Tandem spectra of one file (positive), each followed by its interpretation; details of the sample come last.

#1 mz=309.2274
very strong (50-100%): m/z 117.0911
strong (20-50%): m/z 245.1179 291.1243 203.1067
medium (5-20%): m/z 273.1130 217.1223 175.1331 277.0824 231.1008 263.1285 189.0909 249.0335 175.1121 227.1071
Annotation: Likely formula C15H32O6 ([M+H]+, ion C15H33O6+). Much of the strong signal is not assigned to this ion. Retention 5.3 min.

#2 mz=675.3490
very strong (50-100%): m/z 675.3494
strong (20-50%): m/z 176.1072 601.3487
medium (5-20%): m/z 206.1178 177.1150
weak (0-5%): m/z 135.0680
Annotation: Neutral losses: C2H2O3 to 601.3487. Candidate ion formulas, none certain: C35H51N2O11+ 0.28. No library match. Retention 5.4 min.

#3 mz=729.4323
very strong (50-100%): m/z 729.4325 [precursor] 135.0805 [C9H11O+] 124.1122 [C8H14N+]
strong (20-50%): m/z 276.1961 [C17H26NO2+] 150.1279 [C10H16N+] 258.1855 [C17H24NO+]
medium (5-20%): m/z 162.1279 [C11H16N+] 711.4224 [C40H59N2O9+ (H2O lost)] 107.0856 [C8H11+] 163.1357 230.1906 [C16H24N+]
weak (0-5%): m/z 176.1438 [C12H18N+] 148.1120 [C10H14N+] 216.1748 [C15H22N+]
Annotation: Ion formula probably C40H61N2O10+. Estimated probability 0.56. Retention 5.5 min.

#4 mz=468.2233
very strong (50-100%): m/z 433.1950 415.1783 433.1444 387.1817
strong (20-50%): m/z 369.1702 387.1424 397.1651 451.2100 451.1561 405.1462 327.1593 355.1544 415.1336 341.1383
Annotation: Likely formula C23H30O9 ([M+NH4]+, ion C23H34NO9+). Retention 5.5 min.

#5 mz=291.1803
very strong (50-100%): m/z 107.0856 [C8H11+] 149.0962 [C10H13O+] 167.1067 139.1118 [C9H15O+]
strong (20-50%): m/z 121.1012 [C9H13+] 159.0653 [C7H11O4+] 93.0700 [C7H9+] 113.0597 [C6H9O2+] 85.0285 [C4H5O2+] 97.0648 [C6H9O+]
medium (5-20%): m/z 101.0598 [C5H9O2+] 79.0544 [C6H7+] 241.1435 [C13H21O4+ (CH6O2 lost)] 129.0546 [C6H9O3+]
Annotation: Likely formula C14H26O6 ([M+H]+, ion C14H27O6+). Estimated probability 0.88. Retention 5.6 min.

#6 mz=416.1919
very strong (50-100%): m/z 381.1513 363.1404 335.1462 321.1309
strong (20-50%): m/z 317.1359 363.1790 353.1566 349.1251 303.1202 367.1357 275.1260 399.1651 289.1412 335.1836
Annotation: Ion formula C19H30NO9+; adduct and structure open. This ion alone may not settle the call. Retention 5.6 min.

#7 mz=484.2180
very strong (50-100%): m/z 449.1836 431.1691 [C23H27O8+ (2 H2O + NH3 lost)] 385.1645 [C22H25O6+ (CH9NO4 lost)] 403.1787
strong (20-50%): m/z 413.1532 371.1492 [C21H23O6+] 339.1592 [C21H23O4+] 389.1620 467.1988 343.1539 [C20H23O5+] 357.1699 [C21H25O5+] 325.1435 [C20H21O4+] 135.0805 [C9H11O+] 367.1539 [C22H23O5+]
Annotation: Ion formula C23H34NO10+; adduct and structure open. Estimated probability 0.95. Retention 5.6 min.

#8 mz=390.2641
very strong (50-100%): m/z 282.2220 [C20H28N+] 314.2482 [C21H32NO+ (C2H4O3 lost)]
medium (5-20%): m/z 254.1907 [C18H24N+] 390.2683 [precursor]
Annotation: Likely formula C23H35NO4 ([M+H]+, ion C23H36NO4+). Estimated probability 0.72. Retention 5.6 min.

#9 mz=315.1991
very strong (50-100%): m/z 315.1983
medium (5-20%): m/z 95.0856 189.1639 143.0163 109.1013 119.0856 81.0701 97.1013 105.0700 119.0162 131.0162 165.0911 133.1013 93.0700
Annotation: Candidate ion formulas, none certain: C17H31O3S+ 0.54. Assuming C17H31O3S+: fragment formulas: 189.1639 C14H21+, 165.0911 C10H13O2+, 143.0163 C6H7O2S+, 131.0162 C5H7O2S+, 119.0856 C9H11+, 119.0162 C4H7O2S+, 109.1013 C8H13+, 105.0700 C8H9+, 97.1013 C7H13+, 95.0856 C7H11+, 93.0700 C7H9+, 81.0701 C6H9+. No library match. Retention 5.7 min.

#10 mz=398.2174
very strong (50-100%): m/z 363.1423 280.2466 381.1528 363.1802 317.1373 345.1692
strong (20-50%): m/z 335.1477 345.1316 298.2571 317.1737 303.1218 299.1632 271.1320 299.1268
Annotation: Likely formula C20H28O7 ([M+NH4]+, ion C20H32NO7+). Retention 5.7 min.

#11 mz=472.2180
very strong (50-100%): m/z 437.1843 419.1689 373.1647 [C21H25O6+ (CH9NO4 lost)] 391.1779
strong (20-50%): m/z 359.1491 [C20H23O6+] 401.1555 377.1617 405.1549 [C21H25O8+ (CH9NO2 lost)] 331.1544 [C19H23O5+] 423.1689 313.1433 [C19H21O4+] 387.1433 [C21H23O7+ (CH11NO3 lost)] 345.1700 [C20H25O5+] 299.1284
Annotation: Ion formula C22H34NO10+; adduct and structure open. Estimated probability 0.99. Retention 5.7 min.

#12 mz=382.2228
very strong (50-100%): m/z 118.0500 105.0700 [C8H9+] 382.2246 [precursor] 347.1496 365.1606
strong (20-50%): m/z 119.0857 [C9H11+] 229.1590 [C16H21O+] 301.1442 [C18H21O4+ (C2H11NO2 lost)] 329.1390 319.1549 [C18H23O5+ (C2H9NO lost)] 109.1014 [C8H13+] 347.1866 [C20H27O5+ (H2O + NH3 lost)]
medium (5-20%): m/z 329.1759 [C20H25O4+ (2 H2O + NH3 lost)] 95.0857 [C7H11+]
Annotation: Ion formula C20H32NO6+; adduct and structure open. This scan alone may not settle the call. Estimated probability 0.92. Retention 5.8 min.

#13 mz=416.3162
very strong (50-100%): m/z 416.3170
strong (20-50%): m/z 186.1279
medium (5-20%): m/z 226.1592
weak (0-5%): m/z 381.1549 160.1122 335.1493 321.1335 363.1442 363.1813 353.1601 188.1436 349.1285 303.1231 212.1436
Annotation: Candidate ion formulas, none certain: C26H42NO3+ 0.71. Assuming C26H42NO3+: fragments: 226.1592 C16H20N+, 212.1436 C15H18N+, 188.1436 C13H18N+, 186.1279 C13H16N+, 160.1122 C11H14N+. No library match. Retention 5.8 min.

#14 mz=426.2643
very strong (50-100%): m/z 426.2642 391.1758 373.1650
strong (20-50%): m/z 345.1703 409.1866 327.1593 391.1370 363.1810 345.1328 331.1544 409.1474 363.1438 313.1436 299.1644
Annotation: No formula scored well. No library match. Retention 5.9 min.

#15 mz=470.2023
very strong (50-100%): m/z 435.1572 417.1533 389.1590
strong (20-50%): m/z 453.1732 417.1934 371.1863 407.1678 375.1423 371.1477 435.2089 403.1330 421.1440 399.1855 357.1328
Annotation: Likely formula C22H28O10 ([M+NH4]+, ion C22H32NO10+). Retention 5.9 min.

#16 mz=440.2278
very strong (50-100%): m/z 405.1535 405.1928 387.1812 [C22H27O6+ (2 H2O + NH3 lost)] 423.1589 359.1485 [C20H23O6+ (C2H11NO2 lost)]
strong (20-50%): m/z 341.1755 [C21H25O4+ (CH9NO4 lost)] 377.1596 [C20H25O7+ (C2H9NO lost)] 387.1424 359.1866 [C21H27O5+ (CH7NO3 lost)] 345.1332 [C19H21O6+ (C3H13NO2 lost)] 341.1382 [C20H21O5+ (C2H13NO3 lost)] 369.1697 [C22H25O5+ (H9NO3 lost)] 299.1281 327.1598 [C20H23O4+]
Annotation: Likely formula C22H30O8 ([M+NH4]+, ion C22H34NO8+). Estimated probability 0.94. Retention 5.9 min.

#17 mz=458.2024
very strong (50-100%): m/z 423.1603 405.1532 377.1593 [C20H25O7+ (CH7NO3 lost)] 345.1335 [C19H21O6+] 391.1358 395.1705 [C20H27O8+ (CH5NO2 lost)] 363.1438 [C19H23O7+ (C2H9NO3 lost)]
strong (20-50%): m/z 405.1931 409.1457 359.1488 [C20H23O6+ (CH9NO4 lost)] 441.1738 331.1544 [C19H23O5+] 299.1280 [C18H19O4+] 317.1385 [C18H21O5+]
Annotation: Likely formula C21H28O10 ([M+NH4]+, ion C21H32NO10+). Estimated probability 0.94. Retention 5.9 min.

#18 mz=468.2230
very strong (50-100%): m/z 433.1914 415.1753 [C23H27O7+ (2 H2O + NH3 lost)] 387.1812 [C22H27O6+ (CH7NO3 lost)]
strong (20-50%): m/z 369.1697 [C22H25O5+ (CH9NO4 lost)] 451.2072 355.1545 [C21H23O5+] 405.1986 [C18H31NO9+•] 433.1423 397.1620 387.1422 341.1751 [C21H25O4+] 327.1593 [C20H23O4+] 373.1661 [C21H25O6+ (C2H9NO3 lost)] 451.1548
Annotation: Ion formula C23H34NO9+; adduct and structure open. Estimated probability 0.99. Retention 5.9 min.

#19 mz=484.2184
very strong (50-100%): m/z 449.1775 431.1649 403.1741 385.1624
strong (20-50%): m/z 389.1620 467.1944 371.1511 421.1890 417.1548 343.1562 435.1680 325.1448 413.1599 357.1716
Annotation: Ion formula C23H34NO10+; adduct and structure open. This scan alone may not settle the call. Retention 5.9 min.

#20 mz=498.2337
very strong (50-100%): m/z 463.2040 445.1854 [C24H29O8+ (2 H2O + NH3 lost)] 417.1970 399.1815 [C23H27O6+ (CH9NO4 lost)]
strong (20-50%): m/z 427.1704 109.0648 [C7H9O+] 481.2174 431.1751 403.1815 339.1598 [C21H23O4+] 385.1650 [C22H25O6+] 463.1520 95.0491 [C6H7O+] 371.1885
Annotation: Likely formula C24H32O10 ([M+NH4]+, ion C24H36NO10+). Estimated probability 0.94. Retention 6.0 min.

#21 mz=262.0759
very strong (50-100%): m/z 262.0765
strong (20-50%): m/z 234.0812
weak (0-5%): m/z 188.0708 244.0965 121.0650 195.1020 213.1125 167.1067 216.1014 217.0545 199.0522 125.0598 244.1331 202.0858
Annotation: Likely metal adduct ion. Estimated probability 0.50. Retention 6.0 min.

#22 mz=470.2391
very strong (50-100%): m/z 435.1550 417.1917 [C23H29O7+ (2 H2O + NH3 lost)] 389.1590 [C21H25O7+ (C2H11NO2 lost)] 417.1525 435.2068
strong (20-50%): m/z 399.1820 [C23H27O6+ (H9NO3 lost)] 407.1668 371.1865 [C22H27O5+ (CH9NO4 lost)] 453.1715 329.1379 375.1438 [C20H23O7+ (C3H13NO2 lost)] 343.1544 [C20H23O5+] 357.1700 [C21H25O5+] 371.1478
Annotation: Ion formula C23H36NO9+; adduct and structure open. Estimated probability 0.96. Retention 6.0 min.

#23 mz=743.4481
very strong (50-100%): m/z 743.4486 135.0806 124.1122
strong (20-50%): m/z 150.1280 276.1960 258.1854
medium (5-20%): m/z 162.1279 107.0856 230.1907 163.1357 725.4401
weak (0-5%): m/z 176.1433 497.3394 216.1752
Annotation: Candidate ion formulas, none certain: C41H63N2O10+ 0.60. Top candidate: [M+H]+ of C41H62N2O10. Assuming C41H63N2O10+: peaks explained: 725.4401 C41H61N2O9+, 497.3394 C30H45N2O4+, 276.1960 C17H26NO2+, 258.1854 C17H24NO+, 230.1907 C16H24N+, 216.1752 C15H22N+, 176.1433 C12H18N+, 162.1279 C11H16N+, 150.1280 C10H16N+, 135.0806 C9H11O+, 124.1122 C8H14N+, 107.0856 C8H11+. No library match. Retention 6.1 min.

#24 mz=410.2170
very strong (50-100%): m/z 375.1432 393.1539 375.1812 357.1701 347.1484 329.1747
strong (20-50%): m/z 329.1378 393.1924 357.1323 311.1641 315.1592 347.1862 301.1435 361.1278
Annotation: Neutral losses: H2O + NH3 to 375.1812. No formula scored well. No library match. Retention 6.2 min.

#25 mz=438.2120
very strong (50-100%): m/z 406.2155 403.1754 [C22H27O7+ (H2O + NH3 lost)] 421.1896
strong (20-50%): m/z 357.1697 [C21H25O5+ (CH7NO3 lost)] 385.1642 [C22H25O6+ (2 H2O + NH3 lost)] 375.1808 [C21H27O6+ (CH5NO2 lost)] 339.1591 [C21H23O4+ (CH9NO4 lost)] 343.1542 [C20H23O5+ (C2H9NO3 lost)] 152.0707 [C8H10NO2+] 297.1486 [C19H21O3+] 311.1641 [C20H23O3+]
medium (5-20%): m/z 367.1544 [C22H23O5+ (H9NO3 lost)] 329.1752 [C20H25O4+] 325.1435 [C20H21O4+]
Annotation: Ion formula C22H32NO8+; adduct and structure open. Estimated probability 0.99. Retention 6.2 min.

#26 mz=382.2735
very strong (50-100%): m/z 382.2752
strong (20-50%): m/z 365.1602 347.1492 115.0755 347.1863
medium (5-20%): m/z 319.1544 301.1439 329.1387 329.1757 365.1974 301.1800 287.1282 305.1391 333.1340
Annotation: Small ions: 115.0755 C6H11O2+. No formula scored well. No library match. Retention 6.3 min.

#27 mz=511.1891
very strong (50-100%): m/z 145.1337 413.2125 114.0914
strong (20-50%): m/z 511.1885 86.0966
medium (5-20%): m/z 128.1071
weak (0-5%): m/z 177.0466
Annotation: Neutral losses: H3PO4 to 413.2125. Small ions: 145.1337 C7H17N2O+, 128.1071 C7H14NO+, 114.0914 C6H12NO+, 86.0966 C5H12N+. Possible markers: 86.0966 (leucine or isoleucine immonium). No formula scored well. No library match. Retention 6.3 min.

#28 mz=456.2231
very strong (50-100%): m/z 421.1898 403.1740 375.1803 [C21H27O6+ (CH7NO3 lost)]
strong (20-50%): m/z 361.1648 [C20H25O6+ (C2H9NO3 lost)] 357.1697 [C21H25O5+ (CH9NO4 lost)] 389.1607 [C21H25O7+ (CH9NO2 lost)] 343.1541 [C20H23O5+] 393.1971 315.1592 [C19H23O4+] 407.1759 421.1430 439.2048 385.1630 301.1432
Annotation: Likely formula C22H30O9 ([M+NH4]+, ion C22H34NO9+). Estimated probability 0.96. Retention 6.4 min.

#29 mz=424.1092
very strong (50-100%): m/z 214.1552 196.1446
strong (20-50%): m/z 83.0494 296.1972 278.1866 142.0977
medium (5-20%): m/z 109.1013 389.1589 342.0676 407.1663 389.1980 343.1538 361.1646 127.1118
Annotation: Small ions: 142.0977 C6H12N3O+, 127.1118 C8H15O+, 109.1013 C8H13+, 83.0494 C5H7O+. Candidate ion formulas, none certain: C19H23ClN3O4S+ 0.11. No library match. Retention 6.4 min.

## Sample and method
Source given for the study: Ocean Environmental Samples
Mass spectrometer: Q Exactive
Method: Q Exactive LC-MS
Study: 220420 PlumesBlooms EnvMetabOrbi
Tags: Ocean
Repository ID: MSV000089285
